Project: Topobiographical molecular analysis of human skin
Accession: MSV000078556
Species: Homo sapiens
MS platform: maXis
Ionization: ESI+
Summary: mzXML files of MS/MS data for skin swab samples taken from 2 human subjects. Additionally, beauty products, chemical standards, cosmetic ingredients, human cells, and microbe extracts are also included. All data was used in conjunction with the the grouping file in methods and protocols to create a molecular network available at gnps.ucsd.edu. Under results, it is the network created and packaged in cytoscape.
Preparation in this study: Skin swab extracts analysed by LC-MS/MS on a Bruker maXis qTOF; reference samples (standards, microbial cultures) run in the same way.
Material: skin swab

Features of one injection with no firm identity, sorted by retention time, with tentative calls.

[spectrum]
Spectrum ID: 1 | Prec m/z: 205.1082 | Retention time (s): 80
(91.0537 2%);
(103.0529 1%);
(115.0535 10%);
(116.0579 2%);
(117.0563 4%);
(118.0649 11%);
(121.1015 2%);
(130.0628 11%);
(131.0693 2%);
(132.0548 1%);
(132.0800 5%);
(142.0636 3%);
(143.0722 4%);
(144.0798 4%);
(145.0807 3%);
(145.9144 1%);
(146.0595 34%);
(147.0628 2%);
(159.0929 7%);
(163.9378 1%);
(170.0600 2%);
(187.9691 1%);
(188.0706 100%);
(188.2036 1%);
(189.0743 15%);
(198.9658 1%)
Reads as calcium adduct ion (CaC6H19N3O2+). This scan alone may not settle the call.

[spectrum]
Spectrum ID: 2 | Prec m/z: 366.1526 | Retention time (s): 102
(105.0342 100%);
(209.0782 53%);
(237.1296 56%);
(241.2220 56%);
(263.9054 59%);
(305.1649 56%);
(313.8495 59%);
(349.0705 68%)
Ion formula probably C16H25NNaO7+. This ion alone may not settle the call.

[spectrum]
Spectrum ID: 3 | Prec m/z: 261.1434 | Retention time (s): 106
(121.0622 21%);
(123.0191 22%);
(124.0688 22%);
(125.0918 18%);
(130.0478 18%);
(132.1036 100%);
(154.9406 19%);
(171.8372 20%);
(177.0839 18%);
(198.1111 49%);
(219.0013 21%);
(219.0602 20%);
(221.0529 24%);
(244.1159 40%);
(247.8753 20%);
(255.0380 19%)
Ion formula probably C11H21N2O5+.

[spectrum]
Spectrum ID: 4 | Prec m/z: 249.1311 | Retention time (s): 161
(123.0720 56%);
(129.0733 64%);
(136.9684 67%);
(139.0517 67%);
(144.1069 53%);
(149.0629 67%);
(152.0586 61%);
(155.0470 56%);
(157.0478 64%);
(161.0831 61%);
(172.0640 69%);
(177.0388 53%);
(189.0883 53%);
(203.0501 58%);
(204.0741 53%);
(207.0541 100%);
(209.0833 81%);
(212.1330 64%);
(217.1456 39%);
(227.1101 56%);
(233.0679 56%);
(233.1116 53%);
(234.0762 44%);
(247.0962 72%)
Ion formula probably C11H21O6+. This scan alone may not settle the call.

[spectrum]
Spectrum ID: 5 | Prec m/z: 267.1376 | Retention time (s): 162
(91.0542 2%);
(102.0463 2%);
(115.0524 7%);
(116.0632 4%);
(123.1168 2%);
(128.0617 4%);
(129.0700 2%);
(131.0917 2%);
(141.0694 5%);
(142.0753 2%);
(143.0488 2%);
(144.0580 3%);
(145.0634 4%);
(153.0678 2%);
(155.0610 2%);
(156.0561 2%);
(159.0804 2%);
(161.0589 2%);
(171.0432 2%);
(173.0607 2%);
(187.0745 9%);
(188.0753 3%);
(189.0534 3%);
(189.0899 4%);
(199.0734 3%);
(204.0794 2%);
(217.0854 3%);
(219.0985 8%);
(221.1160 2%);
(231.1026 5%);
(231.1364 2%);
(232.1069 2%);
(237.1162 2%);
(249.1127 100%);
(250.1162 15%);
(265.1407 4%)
Likely metal adduct ion.

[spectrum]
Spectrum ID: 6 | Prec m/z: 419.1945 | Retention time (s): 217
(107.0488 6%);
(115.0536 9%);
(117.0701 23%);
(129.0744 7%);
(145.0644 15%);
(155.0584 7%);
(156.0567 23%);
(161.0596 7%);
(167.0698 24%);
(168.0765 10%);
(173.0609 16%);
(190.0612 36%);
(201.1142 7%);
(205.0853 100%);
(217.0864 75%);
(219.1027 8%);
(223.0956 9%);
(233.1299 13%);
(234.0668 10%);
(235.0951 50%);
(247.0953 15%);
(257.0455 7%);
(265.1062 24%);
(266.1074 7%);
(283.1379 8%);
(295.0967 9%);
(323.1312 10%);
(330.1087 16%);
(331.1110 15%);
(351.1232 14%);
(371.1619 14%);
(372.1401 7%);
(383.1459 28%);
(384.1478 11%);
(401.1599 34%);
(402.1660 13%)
Likely metal adduct ion.

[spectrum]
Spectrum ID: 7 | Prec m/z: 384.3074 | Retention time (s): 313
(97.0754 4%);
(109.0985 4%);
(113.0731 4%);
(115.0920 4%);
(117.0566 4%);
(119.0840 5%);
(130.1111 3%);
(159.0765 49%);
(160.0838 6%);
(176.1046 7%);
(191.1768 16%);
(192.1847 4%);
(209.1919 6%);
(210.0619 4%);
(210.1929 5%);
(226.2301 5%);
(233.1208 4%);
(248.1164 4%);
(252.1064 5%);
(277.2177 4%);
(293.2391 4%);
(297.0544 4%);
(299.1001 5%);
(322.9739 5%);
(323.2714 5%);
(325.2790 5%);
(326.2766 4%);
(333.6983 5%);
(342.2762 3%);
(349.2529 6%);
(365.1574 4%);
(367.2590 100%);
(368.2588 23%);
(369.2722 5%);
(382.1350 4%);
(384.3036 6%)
Ion formula probably C20H43NNaO4+. This ion alone may not settle the call. Some main peaks are unassigned, so the spectrum may be mixed.

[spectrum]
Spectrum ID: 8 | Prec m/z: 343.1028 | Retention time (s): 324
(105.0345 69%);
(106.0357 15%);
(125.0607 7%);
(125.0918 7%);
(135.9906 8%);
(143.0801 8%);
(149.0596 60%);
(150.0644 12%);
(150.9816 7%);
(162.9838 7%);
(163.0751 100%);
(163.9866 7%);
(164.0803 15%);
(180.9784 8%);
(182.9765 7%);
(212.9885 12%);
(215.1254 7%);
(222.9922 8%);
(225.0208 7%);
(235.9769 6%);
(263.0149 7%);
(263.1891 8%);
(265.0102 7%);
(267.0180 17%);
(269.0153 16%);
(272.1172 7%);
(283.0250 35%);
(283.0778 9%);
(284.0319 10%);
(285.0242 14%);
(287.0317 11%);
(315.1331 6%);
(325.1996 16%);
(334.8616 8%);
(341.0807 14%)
Reads as calcium adduct ion (CaC18H23O2S+).

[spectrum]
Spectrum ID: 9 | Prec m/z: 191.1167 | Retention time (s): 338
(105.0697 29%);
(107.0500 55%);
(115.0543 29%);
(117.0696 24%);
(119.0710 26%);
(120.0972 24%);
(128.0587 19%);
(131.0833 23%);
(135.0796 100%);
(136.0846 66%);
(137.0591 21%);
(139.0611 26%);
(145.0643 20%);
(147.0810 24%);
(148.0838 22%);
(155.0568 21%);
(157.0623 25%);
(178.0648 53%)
Ion formula probably C11H15N2O+. This scan alone may not settle the call.
Peak formulas, by exact mass: 105.0697: C8H9+ (loss of C3H6N2O); 107.0500: C7H7O+ (loss of C4H8N2); 115.0543: C9H7+ (loss of C2H8N2O); 117.0696: C9H9+ (loss of C2H6N2O); 131.0833: C10H11+ (loss of CH4N2O); 135.0796: C9H11O+ (loss of C2H4N2); 145.0643: C10H9O+ (loss of CH6N2); 147.0810: C10H11O+ (loss of CH4N2)

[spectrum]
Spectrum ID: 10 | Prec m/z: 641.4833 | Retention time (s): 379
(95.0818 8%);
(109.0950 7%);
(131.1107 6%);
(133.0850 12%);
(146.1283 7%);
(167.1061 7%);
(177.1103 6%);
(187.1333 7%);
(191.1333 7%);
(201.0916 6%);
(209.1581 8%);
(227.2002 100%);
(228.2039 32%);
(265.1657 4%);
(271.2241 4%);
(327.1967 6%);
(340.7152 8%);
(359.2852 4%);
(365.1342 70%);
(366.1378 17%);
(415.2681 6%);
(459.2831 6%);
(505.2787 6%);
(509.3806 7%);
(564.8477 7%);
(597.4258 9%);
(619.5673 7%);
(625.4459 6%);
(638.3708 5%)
Ion formula probably C33H69O11+.

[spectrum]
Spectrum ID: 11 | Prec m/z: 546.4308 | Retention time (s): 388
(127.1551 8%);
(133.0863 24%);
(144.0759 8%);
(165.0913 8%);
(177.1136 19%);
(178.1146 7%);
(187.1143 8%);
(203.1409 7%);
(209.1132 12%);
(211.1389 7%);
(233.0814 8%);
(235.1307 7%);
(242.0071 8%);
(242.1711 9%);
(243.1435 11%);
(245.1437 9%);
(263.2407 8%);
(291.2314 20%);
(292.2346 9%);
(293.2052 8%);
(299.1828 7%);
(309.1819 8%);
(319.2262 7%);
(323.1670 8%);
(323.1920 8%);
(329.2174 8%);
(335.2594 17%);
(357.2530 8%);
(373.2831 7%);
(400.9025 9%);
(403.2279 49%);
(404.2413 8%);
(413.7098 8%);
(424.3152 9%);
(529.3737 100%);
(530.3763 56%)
Ion formula probably C30H60NO7+. This scan alone may not settle the call. Some main peaks are unassigned, so the spectrum may be mixed.

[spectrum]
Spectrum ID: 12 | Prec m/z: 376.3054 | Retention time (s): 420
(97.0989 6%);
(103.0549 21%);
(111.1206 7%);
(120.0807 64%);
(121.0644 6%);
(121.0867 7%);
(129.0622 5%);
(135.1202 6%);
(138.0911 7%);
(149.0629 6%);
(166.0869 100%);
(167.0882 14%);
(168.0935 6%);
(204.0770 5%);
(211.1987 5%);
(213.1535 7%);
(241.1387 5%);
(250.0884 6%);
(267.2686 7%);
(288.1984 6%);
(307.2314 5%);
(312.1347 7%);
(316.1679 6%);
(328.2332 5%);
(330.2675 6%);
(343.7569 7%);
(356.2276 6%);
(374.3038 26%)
Ion formula probably C20H42NO5+. This spectrum alone may not be enough to confirm it.
Peak formulas, by exact mass: 97.0989: C7H13+; 103.0549: C8H7+; 120.0807: C8H10N+; 121.0644: C8H9O+; 138.0911: C8H12NO+; 166.0869: C9H12NO2+; 267.2686: C18H35O+

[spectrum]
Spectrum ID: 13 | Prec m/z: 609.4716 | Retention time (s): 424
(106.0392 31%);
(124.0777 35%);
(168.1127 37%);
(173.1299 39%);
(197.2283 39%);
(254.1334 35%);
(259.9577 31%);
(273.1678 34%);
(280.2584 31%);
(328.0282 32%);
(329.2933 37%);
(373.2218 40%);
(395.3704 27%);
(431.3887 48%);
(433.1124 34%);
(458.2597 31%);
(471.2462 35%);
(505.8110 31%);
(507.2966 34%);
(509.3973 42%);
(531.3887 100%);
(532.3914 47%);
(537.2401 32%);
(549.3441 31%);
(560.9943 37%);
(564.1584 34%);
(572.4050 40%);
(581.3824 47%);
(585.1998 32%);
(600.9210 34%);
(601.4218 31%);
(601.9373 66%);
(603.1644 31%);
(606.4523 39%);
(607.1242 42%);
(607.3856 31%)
Ion formula probably C34H66NaO7+. This ion alone may not settle the call.

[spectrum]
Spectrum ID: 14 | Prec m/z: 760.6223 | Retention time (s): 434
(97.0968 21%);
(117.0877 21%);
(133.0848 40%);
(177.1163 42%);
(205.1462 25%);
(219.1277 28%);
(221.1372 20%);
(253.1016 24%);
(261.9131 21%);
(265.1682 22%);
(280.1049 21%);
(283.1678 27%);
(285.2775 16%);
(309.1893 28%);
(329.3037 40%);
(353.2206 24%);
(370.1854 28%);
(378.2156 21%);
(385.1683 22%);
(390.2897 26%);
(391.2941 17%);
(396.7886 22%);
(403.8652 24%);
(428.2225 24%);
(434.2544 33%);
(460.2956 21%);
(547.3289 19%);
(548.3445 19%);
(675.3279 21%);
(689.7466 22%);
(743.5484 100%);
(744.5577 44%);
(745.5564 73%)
Ion formula probably C43H87NO7P+.

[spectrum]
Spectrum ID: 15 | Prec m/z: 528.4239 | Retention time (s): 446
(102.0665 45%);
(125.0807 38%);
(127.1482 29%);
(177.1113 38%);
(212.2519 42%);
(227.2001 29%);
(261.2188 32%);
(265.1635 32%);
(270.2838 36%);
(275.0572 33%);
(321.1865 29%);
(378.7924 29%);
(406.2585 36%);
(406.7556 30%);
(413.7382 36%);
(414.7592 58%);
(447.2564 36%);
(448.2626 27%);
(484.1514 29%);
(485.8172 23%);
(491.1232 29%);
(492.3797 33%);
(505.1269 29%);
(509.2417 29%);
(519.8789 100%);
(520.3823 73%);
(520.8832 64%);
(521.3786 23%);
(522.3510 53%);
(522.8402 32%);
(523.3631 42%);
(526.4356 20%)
Ion formula probably C30H58NO6+. This ion alone may not settle the call.
